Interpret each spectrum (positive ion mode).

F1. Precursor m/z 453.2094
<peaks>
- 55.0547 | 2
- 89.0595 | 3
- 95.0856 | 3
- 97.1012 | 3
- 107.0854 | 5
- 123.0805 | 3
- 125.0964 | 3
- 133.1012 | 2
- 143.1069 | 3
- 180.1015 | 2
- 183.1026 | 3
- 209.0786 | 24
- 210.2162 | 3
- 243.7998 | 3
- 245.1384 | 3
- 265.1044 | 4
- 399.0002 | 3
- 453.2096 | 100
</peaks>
Ion formula probably C21H34NaO9+. (p = 0.70). Retention 3.9 min.
Peak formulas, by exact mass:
- 55.0547 C4H7+
- 89.0595 C4H9O2+
- 95.0856 C7H11+
- 97.1012 C7H13+
- 107.0854 C8H11+
- 123.0805 C8H11O+
- 125.0964 C8H13O+
- 133.1012 C10H13+
- 143.1069 C8H15O2+
- 183.1026 C10H15O3+
- 209.0786 C9H14NaO4+
- 245.1384 C12H21O5+
- 265.1044 C12H18NaO5+
- 453.2096 precursor

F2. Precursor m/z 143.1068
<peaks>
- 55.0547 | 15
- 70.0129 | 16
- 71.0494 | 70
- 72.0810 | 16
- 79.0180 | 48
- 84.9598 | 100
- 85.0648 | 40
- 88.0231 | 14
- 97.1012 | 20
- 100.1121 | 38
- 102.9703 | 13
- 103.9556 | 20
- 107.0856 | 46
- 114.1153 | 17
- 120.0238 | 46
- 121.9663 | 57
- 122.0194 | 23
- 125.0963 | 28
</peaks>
Ion formula probably C8H15O2+. Some main peaks are unassigned, so the spectrum may be mixed. Retention 3.8 min.

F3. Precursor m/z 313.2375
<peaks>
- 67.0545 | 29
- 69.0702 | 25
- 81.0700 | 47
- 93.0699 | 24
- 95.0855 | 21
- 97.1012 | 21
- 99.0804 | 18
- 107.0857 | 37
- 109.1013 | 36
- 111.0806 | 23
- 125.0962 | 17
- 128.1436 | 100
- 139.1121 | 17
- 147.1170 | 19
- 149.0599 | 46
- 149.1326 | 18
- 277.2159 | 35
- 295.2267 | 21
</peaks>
Ion C18H33O4+, likely [M+H]+ of C18H32O4; structure open. (p = 0.77). Retention 3.9 min.
Peak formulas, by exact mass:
- 67.0545 C5H7+
- 69.0702 C5H9+
- 81.0700 C6H9+
- 93.0699 C7H9+
- 95.0855 C7H11+
- 97.1012 C7H13+
- 99.0804 C6H11O+
- 107.0857 C8H11+
- 109.1013 C8H13+
- 111.0806 C7H11O+
- 125.0962 C8H13O+
- 139.1121 C9H15O+
- 147.1170 C11H15+
- 149.0599 C9H9O2+
- 149.1326 C11H17+
- 277.2159 C18H29O2+
- 295.2267 C18H31O3+

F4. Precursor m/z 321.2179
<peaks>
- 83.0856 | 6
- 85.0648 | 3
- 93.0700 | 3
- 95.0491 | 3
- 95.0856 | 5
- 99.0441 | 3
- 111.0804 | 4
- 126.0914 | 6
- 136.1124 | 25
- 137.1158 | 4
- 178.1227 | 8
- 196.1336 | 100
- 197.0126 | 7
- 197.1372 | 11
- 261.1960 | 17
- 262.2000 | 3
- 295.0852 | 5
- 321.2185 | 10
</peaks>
Ion formula probably C18H29N2O3+. This scan alone may not settle the call. (p = 0.79). Retention 3.8 min.
Peak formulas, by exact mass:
- 83.0856 C6H11+
- 95.0856 C7H11+
- 126.0914 C7H12NO+
- 136.1124 C9H14N+
- 178.1227 C11H16NO+
- 196.1336 C11H18NO2+
- 261.1960 C16H25N2O+
- 321.2185 precursor

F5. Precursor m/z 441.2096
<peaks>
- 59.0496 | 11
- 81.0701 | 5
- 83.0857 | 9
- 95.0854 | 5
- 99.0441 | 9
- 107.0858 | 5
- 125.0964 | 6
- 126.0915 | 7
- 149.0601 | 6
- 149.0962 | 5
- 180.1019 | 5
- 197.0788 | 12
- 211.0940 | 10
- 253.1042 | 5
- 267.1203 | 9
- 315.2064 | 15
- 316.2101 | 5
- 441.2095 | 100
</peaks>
Ion formula probably C20H34NaO9+. This scan alone may not settle the call. (p = 0.85). Retention 3.8 min.
Peak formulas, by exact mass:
- 59.0496 C3H7O+
- 81.0701 C6H9+
- 83.0857 C6H11+
- 95.0854 C7H11+
- 99.0441 C5H7O2+
- 107.0858 C8H11+
- 125.0964 C8H13O+
- 149.0601 C9H9O2+
- 149.0962 C10H13O+
- 197.0788 C8H14NaO4+
- 211.0940 C9H16NaO4+
- 253.1042 C11H18NaO5+
- 267.1203 C12H20NaO5+
- 441.2095 precursor

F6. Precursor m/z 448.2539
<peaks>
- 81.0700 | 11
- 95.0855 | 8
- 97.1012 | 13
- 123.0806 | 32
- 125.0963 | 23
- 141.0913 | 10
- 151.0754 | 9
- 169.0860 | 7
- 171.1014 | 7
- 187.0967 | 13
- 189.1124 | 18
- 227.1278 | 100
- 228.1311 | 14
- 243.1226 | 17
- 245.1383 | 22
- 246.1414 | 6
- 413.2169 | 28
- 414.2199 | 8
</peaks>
Ion formula probably C21H38NO9+. Retention 3.9 min.
Peak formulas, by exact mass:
- 81.0700 C6H9+
- 95.0855 C7H11+
- 97.1012 C7H13+
- 123.0806 C8H11O+
- 125.0963 C8H13O+
- 141.0913 C8H13O2+
- 151.0754 C9H11O2+
- 169.0860 C9H13O3+
- 171.1014 C9H15O3+
- 187.0967 C9H15O4+
- 189.1124 C9H17O4+
- 227.1278 C12H19O4+
- 243.1226 C12H19O5+
- 245.1383 C12H21O5+
- 413.2169 C21H33O8+

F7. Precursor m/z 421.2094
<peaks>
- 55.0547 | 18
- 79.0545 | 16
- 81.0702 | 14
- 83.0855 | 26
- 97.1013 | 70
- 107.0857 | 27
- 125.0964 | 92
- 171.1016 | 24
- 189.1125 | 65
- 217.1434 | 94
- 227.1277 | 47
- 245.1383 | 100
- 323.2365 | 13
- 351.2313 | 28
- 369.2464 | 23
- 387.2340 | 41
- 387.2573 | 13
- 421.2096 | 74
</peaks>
Ion formula probably C23H30N2NaO4+. This scan alone may not settle the call. (p = 0.70). Retention 3.8 min.
Peak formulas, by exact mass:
- 55.0547 C4H7+
- 79.0545 C6H7+
- 81.0702 C6H9+
- 83.0855 C6H11+
- 97.1013 C7H13+
- 107.0857 C8H11+
- 125.0964 C8H13O+
- 171.1016 C9H15O3+
- 189.1125 C9H17O4+
- 217.1434 C11H21O4+
- 227.1277 C12H19O4+
- 245.1383 C13H20NNaO2+•
- 421.2096 precursor

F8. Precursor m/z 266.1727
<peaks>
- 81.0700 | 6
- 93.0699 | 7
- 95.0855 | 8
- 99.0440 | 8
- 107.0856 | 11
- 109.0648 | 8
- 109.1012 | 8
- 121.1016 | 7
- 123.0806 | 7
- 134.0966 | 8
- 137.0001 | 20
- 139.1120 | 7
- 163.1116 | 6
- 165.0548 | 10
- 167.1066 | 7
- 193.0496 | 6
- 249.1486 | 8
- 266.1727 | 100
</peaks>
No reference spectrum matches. Formula: undetermined. By mass alone: 139.1120 C9H15O+, 109.1012 C8H13+, 99.0440 C5H7O2+, 95.0855 C7H11+, 81.0700 C6H9+. Retention 3.8 min.
